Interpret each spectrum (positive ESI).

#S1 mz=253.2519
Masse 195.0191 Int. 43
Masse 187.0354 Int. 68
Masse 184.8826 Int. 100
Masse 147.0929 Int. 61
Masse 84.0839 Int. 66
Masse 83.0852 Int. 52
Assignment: Tentative composition C17H33O+. This scan alone may not settle the call. Much of the strong signal is not assigned to this ion. RT 7.8 min.

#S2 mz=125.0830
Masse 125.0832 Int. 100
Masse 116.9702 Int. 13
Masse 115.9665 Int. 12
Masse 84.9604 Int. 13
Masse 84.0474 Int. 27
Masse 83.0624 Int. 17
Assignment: Tentative composition C5H9N4+. This scan alone may not settle the call. RT 7.8 min.

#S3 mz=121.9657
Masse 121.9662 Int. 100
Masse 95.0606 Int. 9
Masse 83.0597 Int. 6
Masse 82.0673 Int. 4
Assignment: Reads as inorganic or metal-containing ion. This scan alone may not settle the call. RT 9.7 min.

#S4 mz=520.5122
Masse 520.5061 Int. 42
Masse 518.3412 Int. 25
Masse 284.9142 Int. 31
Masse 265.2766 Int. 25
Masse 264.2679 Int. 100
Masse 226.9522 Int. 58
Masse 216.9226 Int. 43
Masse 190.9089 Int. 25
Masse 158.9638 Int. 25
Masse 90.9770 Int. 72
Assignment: Composition C34H66NO2+; not identified further. This scan alone may not settle the call. Much of the strong signal is not assigned to this ion. RT 9.8 min.

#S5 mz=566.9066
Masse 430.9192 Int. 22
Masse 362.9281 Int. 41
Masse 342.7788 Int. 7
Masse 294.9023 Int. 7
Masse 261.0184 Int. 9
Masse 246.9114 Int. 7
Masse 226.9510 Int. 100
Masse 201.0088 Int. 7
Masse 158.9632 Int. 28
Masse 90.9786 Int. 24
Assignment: Reads as inorganic or metal-containing ion. This scan alone may not settle the call. RT 10.0 min.

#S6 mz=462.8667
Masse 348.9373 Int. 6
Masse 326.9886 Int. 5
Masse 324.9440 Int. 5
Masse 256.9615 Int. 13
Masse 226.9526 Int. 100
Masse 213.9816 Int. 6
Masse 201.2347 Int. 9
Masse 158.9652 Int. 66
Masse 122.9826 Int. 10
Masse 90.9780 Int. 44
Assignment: Reads as inorganic or metal-containing ion. RT 10.4 min.

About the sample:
Species: Homo sapiens
Instrument: impact
Preparation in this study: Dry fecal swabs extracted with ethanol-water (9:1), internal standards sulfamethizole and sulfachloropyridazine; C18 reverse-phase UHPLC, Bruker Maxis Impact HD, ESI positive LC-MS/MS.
Material: feces
Extract: ethanol-water (9:1)
Clinical group: healthy
Method: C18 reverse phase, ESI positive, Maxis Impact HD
Time: day 24
Study: Malawi Legume Study
Repository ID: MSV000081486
